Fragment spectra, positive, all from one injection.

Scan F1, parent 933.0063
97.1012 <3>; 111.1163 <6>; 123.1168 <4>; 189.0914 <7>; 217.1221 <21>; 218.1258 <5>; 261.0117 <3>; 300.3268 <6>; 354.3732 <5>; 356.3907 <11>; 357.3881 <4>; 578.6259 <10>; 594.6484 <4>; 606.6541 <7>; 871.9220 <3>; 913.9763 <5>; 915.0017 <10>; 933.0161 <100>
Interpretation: Precursor loses H2O to 915.0017. Small ions: 123.1168 C9H15+, 111.1163 C8H15+, 97.1012 C7H13+. RT 73.7 min.

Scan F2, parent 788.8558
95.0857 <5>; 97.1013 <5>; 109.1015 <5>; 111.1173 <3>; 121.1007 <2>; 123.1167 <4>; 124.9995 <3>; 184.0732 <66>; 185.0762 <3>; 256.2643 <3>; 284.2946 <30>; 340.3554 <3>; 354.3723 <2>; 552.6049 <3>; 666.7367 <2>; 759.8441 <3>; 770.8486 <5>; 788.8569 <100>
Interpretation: Small ions: 123.1167 C9H15+, 109.1015 C8H13+, 97.1013 C7H13+, 95.0857 C7H11+. RT 73.6 min.

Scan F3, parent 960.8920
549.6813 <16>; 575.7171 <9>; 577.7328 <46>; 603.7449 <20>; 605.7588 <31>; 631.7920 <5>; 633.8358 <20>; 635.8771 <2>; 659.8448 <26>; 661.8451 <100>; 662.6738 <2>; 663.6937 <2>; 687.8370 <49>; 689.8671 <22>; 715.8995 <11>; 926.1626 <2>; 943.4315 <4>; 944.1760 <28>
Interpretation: Ion formula probably C61H118NO6+. RT 73.4 min.

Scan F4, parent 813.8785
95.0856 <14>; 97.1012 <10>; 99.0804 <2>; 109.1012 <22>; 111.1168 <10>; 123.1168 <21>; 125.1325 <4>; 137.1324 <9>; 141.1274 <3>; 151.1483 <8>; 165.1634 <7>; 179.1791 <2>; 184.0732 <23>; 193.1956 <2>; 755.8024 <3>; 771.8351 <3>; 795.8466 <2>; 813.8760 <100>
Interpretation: Precursor loses C3H6 to 771.8351. Small ions: 165.1634 C12H21+, 151.1483 C11H19+, 137.1324 C10H17+, 125.1325 C9H17+, 123.1168 C9H15+, 111.1168 C8H15+, 109.1012 C8H13+, 97.1012 C7H13+, 95.0856 C7H11+. RT 73.8 min.

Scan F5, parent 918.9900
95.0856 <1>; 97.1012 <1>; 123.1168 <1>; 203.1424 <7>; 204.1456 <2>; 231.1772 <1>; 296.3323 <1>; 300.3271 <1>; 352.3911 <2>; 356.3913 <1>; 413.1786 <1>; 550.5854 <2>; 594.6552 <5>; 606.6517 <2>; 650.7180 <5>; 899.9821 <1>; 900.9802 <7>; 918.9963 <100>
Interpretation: Precursor loses H2O to 900.9802. Small ions: 123.1168 C9H15+, 97.1012 C7H13+, 95.0856 C7H11+. RT 73.6 min.

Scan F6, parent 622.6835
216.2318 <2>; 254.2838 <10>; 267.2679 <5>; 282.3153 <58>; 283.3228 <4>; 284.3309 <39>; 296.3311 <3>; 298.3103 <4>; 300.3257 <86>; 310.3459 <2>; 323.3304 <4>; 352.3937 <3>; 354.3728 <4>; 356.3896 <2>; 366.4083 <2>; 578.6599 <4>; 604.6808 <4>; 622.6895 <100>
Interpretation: Ion formula probably C42H88NO+. RT 73.5 min.
Fragment ions: 254.2838 = C17H36N+; 267.2679 = C18H35O+; 282.3153 = C19H40N+; 284.3309 = C19H42N+; 298.3103 = C19H40NO+; 300.3257 = C19H42NO+; 323.3304 = C22H43O+; 354.3728 = C23H48NO+; 578.6599 = C40H84N+ loss of C2H4O; 622.6895 = C42H88NO+ precursor

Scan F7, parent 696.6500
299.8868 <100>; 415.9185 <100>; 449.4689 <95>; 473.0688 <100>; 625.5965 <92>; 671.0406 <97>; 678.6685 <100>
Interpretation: Ion formula probably C43H86NO5+. RT 73.5 min.

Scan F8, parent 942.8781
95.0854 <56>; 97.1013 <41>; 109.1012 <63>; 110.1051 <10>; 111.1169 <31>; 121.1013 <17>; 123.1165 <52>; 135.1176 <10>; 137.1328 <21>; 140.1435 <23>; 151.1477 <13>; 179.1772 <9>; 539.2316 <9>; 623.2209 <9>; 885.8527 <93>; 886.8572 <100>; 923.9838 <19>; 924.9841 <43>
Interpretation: Ion formula probably C61H116NO5+. A better scan would help confirm this. RT 73.3 min.
Structure candidates for C61H115NO5 [M+H]+, most likely first: CCCCCCCCC=CCCCCCCCCCC(=O)OCCCCCC=CC=CCCCCCCCCC(=O)NC(CO)C(O)CCCCCCCCCCCCCCCCCCCC: 0.03; CCCCC=CCC=CCCCCCCCC(=O)OCCCCCCC=CCCCCCCCCCC(=O)NC(CO)C(O)CCCCCCCCCCCCCCCCCCCCCCC: 0.03; CCCCCCC=CCC=CCCCCCCCC(=O)OCCCCCCCCCC=CCCCCCCCC(=O)NC(CO)C(O)CCCCCCCCCCCCCCCCCCCC: 0.03; CCCCCCCCC=CCCCCCCCCCC(=O)OCCCCCC=CC=CCCCCCCCCCCCCC(=O)NC(CO)C(O)CCCCCCCCCCCCCCCC: 0.03; other: 0.88
Fragment ions: 95.0854 = C7H11+; 97.1013 = C7H13+; 109.1012 = C8H13+; 111.1169 = C8H15+; 121.1013 = C9H13+; 123.1165 = C9H15+; 135.1176 = C10H15+; 137.1328 = C10H17+; 140.1435 = C9H18N+; 151.1477 = C11H19+; 885.8527 = C58H111NO4+•; 886.8572 = C58H112NO4+ loss of C3H4O

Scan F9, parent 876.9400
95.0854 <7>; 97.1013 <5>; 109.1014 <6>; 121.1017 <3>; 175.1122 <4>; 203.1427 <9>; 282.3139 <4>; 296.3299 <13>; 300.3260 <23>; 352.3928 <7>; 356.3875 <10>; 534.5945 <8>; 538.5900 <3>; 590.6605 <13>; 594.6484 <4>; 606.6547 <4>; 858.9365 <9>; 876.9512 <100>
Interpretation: Small ions: 121.1017 C9H13+, 109.1014 C8H13+, 97.1013 C7H13+, 95.0854 C7H11+. RT 73.2 min.

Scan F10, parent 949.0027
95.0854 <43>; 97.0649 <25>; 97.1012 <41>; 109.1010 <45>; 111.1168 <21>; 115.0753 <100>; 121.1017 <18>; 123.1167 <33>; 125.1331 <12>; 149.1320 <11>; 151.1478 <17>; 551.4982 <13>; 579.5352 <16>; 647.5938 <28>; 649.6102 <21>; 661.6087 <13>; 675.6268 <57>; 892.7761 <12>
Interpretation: Small ions: 151.1478 C11H19+, 149.1320 C11H17+, 125.1331 C9H17+, 123.1167 C9H15+, 121.1017 C9H13+, 111.1168 C8H15+, 109.1010 C8H13+, 97.1012 C7H13+, 95.0854 C7H11+. RT 73.5 min.

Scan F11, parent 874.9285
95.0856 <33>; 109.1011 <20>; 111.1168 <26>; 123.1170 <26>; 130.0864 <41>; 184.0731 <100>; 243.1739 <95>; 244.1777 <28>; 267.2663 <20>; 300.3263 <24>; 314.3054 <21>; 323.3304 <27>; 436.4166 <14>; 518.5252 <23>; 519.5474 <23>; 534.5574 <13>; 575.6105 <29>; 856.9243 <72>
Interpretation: Small ions: 123.1170 C9H15+, 111.1168 C8H15+, 109.1011 C8H13+, 95.0856 C7H11+. RT 73.0 min.

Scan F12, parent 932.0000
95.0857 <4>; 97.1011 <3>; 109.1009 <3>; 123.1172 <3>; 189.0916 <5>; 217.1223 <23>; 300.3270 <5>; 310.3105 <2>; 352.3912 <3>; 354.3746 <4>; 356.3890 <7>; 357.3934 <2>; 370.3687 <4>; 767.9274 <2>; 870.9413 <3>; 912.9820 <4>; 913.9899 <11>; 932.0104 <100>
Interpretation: Precursor loses H2O to 913.9899. Small ions: 123.1172 C9H15+, 109.1009 C8H13+, 97.1011 C7H13+, 95.0857 C7H11+. RT 73.7 min.

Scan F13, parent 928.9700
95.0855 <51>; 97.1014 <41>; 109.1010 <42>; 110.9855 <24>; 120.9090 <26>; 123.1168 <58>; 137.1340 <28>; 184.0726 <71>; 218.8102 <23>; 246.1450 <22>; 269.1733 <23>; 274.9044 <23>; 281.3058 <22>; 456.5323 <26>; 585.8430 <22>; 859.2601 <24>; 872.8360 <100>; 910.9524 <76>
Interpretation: Small ions: 123.1168 C9H15+, 109.1010 C8H13+, 97.1014 C7H13+, 95.0855 C7H11+. RT 73.5 min.

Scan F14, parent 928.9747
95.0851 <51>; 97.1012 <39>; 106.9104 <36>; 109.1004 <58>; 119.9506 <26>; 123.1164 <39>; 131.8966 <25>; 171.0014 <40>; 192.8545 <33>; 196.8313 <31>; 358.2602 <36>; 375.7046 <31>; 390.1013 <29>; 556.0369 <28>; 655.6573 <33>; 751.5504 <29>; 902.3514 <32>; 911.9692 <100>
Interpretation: Small ions: 123.1164 C9H15+, 97.1012 C7H13+, 95.0851 C7H11+. RT 73.4 min.

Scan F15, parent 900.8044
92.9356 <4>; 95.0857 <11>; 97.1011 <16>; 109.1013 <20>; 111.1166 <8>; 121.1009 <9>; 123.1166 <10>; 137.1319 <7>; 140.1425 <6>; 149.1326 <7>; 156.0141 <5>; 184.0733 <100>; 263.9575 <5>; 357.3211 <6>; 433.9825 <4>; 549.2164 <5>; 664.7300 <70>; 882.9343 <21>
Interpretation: Small ions: 149.1326 C11H17+, 140.1425 C9H18N+, 137.1319 C10H17+, 123.1166 C9H15+, 121.1009 C9H13+, 111.1166 C8H15+, 109.1013 C8H13+, 97.1011 C7H13+, 95.0857 C7H11+. RT 73.1 min.

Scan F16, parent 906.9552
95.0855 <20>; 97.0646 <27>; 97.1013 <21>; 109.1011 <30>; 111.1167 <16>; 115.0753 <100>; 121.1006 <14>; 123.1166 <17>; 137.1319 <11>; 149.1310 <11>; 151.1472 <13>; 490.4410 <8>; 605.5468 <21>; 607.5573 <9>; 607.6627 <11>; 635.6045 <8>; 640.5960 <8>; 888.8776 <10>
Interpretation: Small ions: 137.1319 C10H17+, 123.1166 C9H15+, 121.1006 C9H13+, 111.1167 C8H15+, 109.1011 C8H13+, 97.1013 C7H13+, 95.0855 C7H11+. RT 73.1 min.

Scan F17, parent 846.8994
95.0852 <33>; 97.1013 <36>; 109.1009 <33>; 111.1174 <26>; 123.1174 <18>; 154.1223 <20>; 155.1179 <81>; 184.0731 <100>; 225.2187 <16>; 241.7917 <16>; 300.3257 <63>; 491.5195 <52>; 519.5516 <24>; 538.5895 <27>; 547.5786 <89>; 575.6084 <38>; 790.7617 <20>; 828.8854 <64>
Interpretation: Small ions: 123.1174 C9H15+, 111.1174 C8H15+, 109.1009 C8H13+, 97.1013 C7H13+, 95.0852 C7H11+. RT 73.1 min.

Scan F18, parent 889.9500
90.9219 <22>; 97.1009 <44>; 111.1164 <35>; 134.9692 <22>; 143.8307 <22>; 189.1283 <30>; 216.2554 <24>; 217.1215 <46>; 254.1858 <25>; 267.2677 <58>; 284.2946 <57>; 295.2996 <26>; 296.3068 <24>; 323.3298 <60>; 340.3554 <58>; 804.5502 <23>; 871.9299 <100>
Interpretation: Small ions: 111.1164 C8H15+, 97.1009 C7H13+. RT 73.6 min.

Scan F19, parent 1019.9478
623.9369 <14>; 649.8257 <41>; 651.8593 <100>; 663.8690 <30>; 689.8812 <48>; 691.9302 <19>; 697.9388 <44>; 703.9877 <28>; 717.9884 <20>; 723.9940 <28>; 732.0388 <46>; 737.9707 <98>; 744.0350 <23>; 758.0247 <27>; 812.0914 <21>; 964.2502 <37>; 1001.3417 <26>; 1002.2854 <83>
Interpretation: Ion formula probably C72H123O2+. A better scan would help confirm this. Much of the strong signal is not assigned to this ion. RT 73.3 min.

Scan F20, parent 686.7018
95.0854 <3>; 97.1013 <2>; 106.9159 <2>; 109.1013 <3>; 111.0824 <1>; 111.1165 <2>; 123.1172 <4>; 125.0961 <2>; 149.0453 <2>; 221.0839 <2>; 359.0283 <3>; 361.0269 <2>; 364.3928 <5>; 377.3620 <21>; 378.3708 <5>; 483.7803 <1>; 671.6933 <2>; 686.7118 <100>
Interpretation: Small ions: 123.1172 C9H15+, 111.1165 C8H15+, 109.1013 C8H13+, 97.1013 C7H13+, 95.0854 C7H11+. RT 73.7 min.

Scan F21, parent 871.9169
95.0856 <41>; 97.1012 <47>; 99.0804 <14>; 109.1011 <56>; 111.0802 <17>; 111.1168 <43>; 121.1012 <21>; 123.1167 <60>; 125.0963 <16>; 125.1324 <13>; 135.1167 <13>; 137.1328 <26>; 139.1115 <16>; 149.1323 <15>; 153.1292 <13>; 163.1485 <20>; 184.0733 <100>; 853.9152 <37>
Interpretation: Small ions: 163.1485 C12H19+, 149.1323 C11H17+, 137.1328 C10H17+, 135.1167 C10H15+, 125.1324 C9H17+, 123.1167 C9H15+, 121.1012 C9H13+, 111.1168 C8H15+, 109.1011 C8H13+, 97.1012 C7H13+, 95.0856 C7H11+. RT 73.7 min.

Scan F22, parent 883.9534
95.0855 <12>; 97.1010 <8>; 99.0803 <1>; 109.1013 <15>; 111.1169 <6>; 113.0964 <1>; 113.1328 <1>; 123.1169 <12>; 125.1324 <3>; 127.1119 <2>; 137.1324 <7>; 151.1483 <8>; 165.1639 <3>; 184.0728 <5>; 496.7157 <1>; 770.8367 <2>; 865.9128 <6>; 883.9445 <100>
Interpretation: Small ions: 165.1639 C12H21+, 151.1483 C11H19+, 137.1324 C10H17+, 125.1324 C9H17+, 123.1169 C9H15+, 113.1328 C8H17+, 113.0964 C7H13O+, 111.1169 C8H15+, 109.1013 C8H13+, 97.1010 C7H13+, 95.0855 C7H11+. RT 73.6 min.

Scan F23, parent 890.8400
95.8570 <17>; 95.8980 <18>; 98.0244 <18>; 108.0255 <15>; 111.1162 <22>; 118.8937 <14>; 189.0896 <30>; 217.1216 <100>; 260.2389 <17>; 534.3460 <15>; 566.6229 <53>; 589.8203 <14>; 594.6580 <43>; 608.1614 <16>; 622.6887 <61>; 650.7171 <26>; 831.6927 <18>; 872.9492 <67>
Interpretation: Small ions: 111.1162 C8H15+, 98.0244 C4H4NO2+. RT 73.0 min.

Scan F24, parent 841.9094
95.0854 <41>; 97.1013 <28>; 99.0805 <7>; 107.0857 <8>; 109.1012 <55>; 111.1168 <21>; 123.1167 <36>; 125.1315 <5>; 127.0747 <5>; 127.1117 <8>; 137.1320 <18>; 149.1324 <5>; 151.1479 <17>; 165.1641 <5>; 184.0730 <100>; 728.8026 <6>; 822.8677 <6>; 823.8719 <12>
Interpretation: Small ions: 165.1641 C12H21+, 151.1479 C11H19+, 137.1320 C10H17+, 125.1315 C9H17+, 123.1167 C9H15+, 111.1168 C8H15+, 109.1012 C8H13+, 107.0857 C8H11+, 97.1013 C7H13+, 95.0854 C7H11+. RT 73.0 min.

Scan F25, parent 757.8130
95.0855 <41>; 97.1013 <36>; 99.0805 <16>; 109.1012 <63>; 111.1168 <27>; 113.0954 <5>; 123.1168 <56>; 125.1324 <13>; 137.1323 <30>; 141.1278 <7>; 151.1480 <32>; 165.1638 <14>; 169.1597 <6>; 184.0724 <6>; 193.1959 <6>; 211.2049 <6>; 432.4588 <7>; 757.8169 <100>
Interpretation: Tentative formulas, best first: C53H105O+ 0.61. The first would be C53H104O as [M+H]+. If C53H105O+: peaks explained: 211.2049 C14H27O+, 193.1959 C14H25+, 169.1597 C11H21O+, 165.1638 C12H21+, 151.1480 C11H19+, 141.1278 C9H17O+, 137.1323 C10H17+, 125.1324 C9H17+, 123.1168 C9H15+, 113.0954 C7H13O+, 111.1168 C8H15+, 109.1012 C8H13+, 99.0805 C6H11O+, 97.1013 C7H13+, 95.0855 C7H11+. RT 73.2 min.

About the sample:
Sample origin: Homo sapiens
MS platform: LTQ Orbitrap Velos
Sample: material: primary human airway epithelial cells; method: lipidomics LC-MS/MS positive mode, HSS T3 column, LTQ Orbitrap Velos; treatment: icMERS-CoV infection; time: 36 h
Study: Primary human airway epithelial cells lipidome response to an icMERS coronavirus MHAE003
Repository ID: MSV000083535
